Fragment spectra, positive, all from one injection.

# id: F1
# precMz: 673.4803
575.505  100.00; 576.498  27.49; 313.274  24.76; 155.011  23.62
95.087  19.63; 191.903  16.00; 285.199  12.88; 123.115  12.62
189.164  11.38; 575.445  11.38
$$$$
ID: Precursor loses H3PO4 to 575.505. Fragments: 575.505 C37H67O4+, 575.445 C32H64O6P+, 313.274 C19H37O3+, 189.164 C14H21+, 155.011 C3H8O5P+. Likely formula C37H69O8P ([M+H]+, ion C37H70O8P+). Class: Glycerophospholipids. Observed at 9.5 min.

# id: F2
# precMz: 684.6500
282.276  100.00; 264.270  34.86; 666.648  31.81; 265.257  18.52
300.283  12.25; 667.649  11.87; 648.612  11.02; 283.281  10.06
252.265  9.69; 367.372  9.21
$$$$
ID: Ion formula C42H86NO5+; adduct and structure open. Observed at 9.5 min.

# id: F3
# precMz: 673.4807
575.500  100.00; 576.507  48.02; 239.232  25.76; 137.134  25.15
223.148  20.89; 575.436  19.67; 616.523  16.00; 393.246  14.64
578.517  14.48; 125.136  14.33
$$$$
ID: Precursor loses H3PO4 to 575.500. Likely formula C37H69O8P ([M+H]+, ion C37H70O8P+). Observed at 9.5 min.

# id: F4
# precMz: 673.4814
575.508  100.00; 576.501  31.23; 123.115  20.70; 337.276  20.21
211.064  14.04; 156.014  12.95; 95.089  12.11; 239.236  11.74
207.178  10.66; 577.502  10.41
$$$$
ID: Precursor loses H3PO4 to 575.508. Ion formula C37H70O8P+; adduct and structure open. Observed at 9.5 min.

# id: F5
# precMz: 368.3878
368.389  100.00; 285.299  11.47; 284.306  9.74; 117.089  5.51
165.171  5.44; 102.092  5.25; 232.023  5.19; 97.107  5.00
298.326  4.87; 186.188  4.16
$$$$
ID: Ion formula probably C24H50NO+. Observed at 9.5 min.

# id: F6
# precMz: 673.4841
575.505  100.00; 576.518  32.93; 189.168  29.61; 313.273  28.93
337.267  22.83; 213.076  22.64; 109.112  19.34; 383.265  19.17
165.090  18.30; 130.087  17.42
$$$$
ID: Precursor loses H3PO4 to 575.505. Ion formula probably C37H70O8P+. A better scan would help confirm this. Observed at 9.6 min.

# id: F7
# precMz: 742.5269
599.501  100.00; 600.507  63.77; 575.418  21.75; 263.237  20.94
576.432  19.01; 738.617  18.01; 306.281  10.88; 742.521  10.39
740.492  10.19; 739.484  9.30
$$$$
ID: Candidate ion formulas, none certain: C44H72NO8+ (score 0.17, explains 64%). Observed at 9.6 min.

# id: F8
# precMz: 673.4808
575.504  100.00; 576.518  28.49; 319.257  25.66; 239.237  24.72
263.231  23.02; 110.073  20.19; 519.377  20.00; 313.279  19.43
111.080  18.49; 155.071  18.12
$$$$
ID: Precursor loses H3PO4 to 575.504. Likely formula C37H69O8P ([M+H]+, ion C37H70O8P+). Class: Glycerophospholipids. Observed at 9.6 min.

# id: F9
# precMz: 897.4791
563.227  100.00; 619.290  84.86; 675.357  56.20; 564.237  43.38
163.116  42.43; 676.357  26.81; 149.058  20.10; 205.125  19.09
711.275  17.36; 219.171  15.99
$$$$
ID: Main product ions: 675.357 C40H51O9+, 619.290 C36H43O9+, 563.227 C32H35O9+. Ion formula probably C53H69O12+. Observed at 9.8 min.
Chance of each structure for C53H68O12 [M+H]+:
0.14 CC(C)(C)c1cc(CCC(=O)OCC(COC(=O)CCc2ccc(O)cc2)(COC(=O)CCc2ccc(O)cc2)COC(=O)CCc2cc(C(C)(C)C)c(O)c(C(C)(C)C)c2)ccc1O (in silico)
0.86 not listed

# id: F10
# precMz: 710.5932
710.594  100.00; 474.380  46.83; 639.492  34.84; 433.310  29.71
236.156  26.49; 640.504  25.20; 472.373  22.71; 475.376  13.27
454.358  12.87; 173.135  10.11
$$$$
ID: Ion formula probably C42H80NO7+. Observed at 10.2 min.

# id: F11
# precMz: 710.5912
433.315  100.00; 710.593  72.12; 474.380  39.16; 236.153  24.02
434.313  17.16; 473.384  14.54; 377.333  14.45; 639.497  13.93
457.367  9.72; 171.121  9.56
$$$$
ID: Fragments: 474.380 C26H52NO6+, 433.315 C23H45O7+. Ion formula probably C42H80NO7+. Observed at 10.2 min.

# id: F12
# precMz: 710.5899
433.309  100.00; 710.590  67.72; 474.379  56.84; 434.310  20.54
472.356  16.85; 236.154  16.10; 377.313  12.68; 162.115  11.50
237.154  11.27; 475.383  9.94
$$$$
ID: Ion formula probably C42H80NO7+. A better scan would help confirm this. Observed at 10.2 min.

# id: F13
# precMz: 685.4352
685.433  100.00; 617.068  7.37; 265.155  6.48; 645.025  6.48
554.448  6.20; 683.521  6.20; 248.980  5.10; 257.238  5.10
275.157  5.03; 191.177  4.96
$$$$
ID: Ion formula C42H63NaO4P+; adduct and structure open. This ion alone may not settle the call. Observed at 10.3 min.

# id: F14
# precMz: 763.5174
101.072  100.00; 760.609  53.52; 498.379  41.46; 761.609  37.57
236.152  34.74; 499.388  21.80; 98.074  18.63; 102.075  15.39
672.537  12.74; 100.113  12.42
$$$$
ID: Fragments with one fitting formula: 101.072 C4H9N2O+, 100.113 C6H14N+. Observed at 10.4 min.

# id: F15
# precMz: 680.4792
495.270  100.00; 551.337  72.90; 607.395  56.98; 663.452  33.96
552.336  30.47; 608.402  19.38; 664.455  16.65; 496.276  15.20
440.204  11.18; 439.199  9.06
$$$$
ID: Precursor loses NH3 to 663.452. Ion formula probably C42H67NO4P+. A better scan would help confirm this. Observed at 10.4 min.

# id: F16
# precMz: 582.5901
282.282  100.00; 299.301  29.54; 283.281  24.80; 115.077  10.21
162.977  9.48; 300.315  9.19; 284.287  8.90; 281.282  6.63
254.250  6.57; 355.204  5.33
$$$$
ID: Ion formula probably C36H76N3O2+. A better scan would help confirm this. Observed at 10.5 min.

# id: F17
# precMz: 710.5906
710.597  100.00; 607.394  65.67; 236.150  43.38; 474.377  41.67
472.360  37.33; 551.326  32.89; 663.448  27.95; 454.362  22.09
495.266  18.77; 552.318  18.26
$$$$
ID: Ion formula probably C42H80NO7+. Observed at 10.5 min.

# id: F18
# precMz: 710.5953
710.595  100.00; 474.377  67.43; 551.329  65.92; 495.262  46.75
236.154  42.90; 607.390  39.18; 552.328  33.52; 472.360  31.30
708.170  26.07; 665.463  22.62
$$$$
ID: Ion formula probably C42H80NO7+. A better scan would help confirm this. Observed at 10.5 min.

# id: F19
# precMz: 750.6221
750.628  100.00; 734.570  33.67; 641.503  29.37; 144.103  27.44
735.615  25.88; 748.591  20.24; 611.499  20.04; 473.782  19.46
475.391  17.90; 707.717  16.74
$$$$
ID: Ion formula probably C45H84NO7+. Observed at 10.7 min.

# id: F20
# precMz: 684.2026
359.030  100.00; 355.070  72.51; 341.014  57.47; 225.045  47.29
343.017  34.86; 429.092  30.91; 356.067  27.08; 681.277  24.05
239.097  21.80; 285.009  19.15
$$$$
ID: Reads as siloxane background ion. A better scan would help confirm this. Observed at 10.8 min.

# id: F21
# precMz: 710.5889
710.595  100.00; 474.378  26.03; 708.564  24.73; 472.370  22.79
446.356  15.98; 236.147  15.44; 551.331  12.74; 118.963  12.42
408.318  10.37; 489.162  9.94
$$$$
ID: Ion formula probably C42H80NO7+. Observed at 10.9 min.

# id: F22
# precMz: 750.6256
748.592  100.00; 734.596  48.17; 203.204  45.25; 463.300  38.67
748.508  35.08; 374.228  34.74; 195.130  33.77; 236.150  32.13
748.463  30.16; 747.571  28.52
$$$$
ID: Ion formula probably C45H84NO7+. A better scan would help confirm this. Observed at 11.0 min.

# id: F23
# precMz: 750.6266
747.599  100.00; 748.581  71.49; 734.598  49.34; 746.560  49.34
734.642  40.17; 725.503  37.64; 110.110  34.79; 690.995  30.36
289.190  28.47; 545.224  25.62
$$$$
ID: Ion formula probably C45H84NO7+. A better scan would help confirm this. Observed at 11.1 min.

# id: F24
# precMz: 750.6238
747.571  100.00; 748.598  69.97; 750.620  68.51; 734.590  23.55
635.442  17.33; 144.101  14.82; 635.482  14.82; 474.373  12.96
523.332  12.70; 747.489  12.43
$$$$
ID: Ion formula probably C45H84NO7+. Some main peaks are unassigned, so the spectrum may be mixed. Observed at 11.1 min.

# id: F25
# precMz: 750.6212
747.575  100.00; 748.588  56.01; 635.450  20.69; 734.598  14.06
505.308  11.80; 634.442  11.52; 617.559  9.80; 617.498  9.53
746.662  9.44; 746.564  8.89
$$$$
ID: Ion formula probably C45H84NO7+. A better scan would help confirm this. Some main peaks are unassigned, so the spectrum may be mixed. Observed at 11.2 min.

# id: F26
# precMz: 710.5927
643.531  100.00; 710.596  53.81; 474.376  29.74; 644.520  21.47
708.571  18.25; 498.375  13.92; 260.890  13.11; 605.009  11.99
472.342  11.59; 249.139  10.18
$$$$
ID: Assigned ions: 644.520 C40H70NO5+, 643.531 C41H71O5+, 498.375 C28H52NO6+, 474.376 C26H52NO6+. Ion formula probably C42H80NO7+. Observed at 11.3 min.

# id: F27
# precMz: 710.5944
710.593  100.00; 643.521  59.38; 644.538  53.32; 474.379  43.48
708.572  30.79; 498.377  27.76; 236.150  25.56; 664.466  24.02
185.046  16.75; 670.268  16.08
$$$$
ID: Ion formula probably C42H80NO7+. Observed at 11.4 min.

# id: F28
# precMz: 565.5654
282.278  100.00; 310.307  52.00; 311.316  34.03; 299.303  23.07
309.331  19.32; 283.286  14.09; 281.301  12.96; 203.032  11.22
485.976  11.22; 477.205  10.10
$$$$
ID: [M+H]+ of C36H72N2O2; a weak lead is N-[2-(hexadecanoylamino)ethyl]octadecanamide, CCCCCCCCCCCCCCCCCC(=O)NCCNC(=O)CCCCCCCCCCCCCCC or something close to it. A better scan would help confirm this. Observed at 11.5 min.
Chance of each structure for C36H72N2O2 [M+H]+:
0.69 N-[2-(hexadecanoylamino)ethyl]octadecanamide, CCCCCCCCCCCCCCCCCC(=O)NCCNC(=O)CCCCCCCCCCCCCCC
0.31 not listed

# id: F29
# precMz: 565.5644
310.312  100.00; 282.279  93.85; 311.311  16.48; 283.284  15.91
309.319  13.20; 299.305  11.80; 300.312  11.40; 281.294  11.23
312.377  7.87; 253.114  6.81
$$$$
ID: [M+H]+ of C36H72N2O2; a weak lead is N-[2-(hexadecanoylamino)ethyl]octadecanamide, CCCCCCCCCCCCCCCCCC(=O)NCCNC(=O)CCCCCCCCCCCCCCC or something close to it. A better scan would help confirm this. Observed at 11.5 min.
Chance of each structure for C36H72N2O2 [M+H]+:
0.60 N-[2-(hexadecanoylamino)ethyl]octadecanamide, CCCCCCCCCCCCCCCCCC(=O)NCCNC(=O)CCCCCCCCCCCCCCC
0.40 not listed

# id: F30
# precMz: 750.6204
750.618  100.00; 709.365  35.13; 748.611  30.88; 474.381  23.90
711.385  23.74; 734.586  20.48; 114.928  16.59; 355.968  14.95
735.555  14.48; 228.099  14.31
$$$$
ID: Ion formula probably C45H84NO7+. A better scan would help confirm this. Observed at 11.6 min.

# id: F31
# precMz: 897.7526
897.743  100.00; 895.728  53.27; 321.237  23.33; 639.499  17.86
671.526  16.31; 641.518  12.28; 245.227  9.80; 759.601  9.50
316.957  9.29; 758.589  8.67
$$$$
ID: Ion formula probably C55H102NaO7+. This spectrum alone may not be enough to confirm it. Observed at 12.1 min.

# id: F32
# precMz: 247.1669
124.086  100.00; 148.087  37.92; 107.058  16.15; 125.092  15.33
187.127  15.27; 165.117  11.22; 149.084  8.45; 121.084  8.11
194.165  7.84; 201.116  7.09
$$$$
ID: Ion formula probably C12H19N6+. A better scan would help confirm this. Observed at 12.3 min.

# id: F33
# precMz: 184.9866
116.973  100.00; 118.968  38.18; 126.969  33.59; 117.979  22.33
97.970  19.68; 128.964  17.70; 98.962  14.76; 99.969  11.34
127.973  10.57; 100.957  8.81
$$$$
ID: Reads as inorganic or metal-containing ion. Observed at 12.4 min.

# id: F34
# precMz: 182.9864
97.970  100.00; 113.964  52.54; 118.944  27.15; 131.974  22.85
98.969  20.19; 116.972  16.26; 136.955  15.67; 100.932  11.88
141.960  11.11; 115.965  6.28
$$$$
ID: Reads as inorganic or metal-containing ion. Observed at 12.5 min.

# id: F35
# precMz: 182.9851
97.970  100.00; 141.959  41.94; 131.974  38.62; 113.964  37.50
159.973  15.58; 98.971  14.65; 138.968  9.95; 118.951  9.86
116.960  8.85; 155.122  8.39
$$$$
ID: Reads as inorganic or metal-containing ion. Observed at 13.1 min.

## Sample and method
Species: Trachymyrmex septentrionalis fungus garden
MS platform: maXis
Preparation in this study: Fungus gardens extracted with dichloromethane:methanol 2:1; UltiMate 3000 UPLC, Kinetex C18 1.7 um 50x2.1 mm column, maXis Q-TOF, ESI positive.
Study design: Fungus garden extracts from Trachymyrmex septentrionalis ant colonies were profiled by LC-MS/MS to test an ion identity networking workflow. The design is observational across colonies, with methanol blanks and a standard mix.
Sample: method: reverse phase C18, ESI positive, maXis Q-TOF; material: fungus garden; extract: dichloromethane-methanol 2:1; latitude and longitude as deposited: 34.68 N, 78.60 W
Study: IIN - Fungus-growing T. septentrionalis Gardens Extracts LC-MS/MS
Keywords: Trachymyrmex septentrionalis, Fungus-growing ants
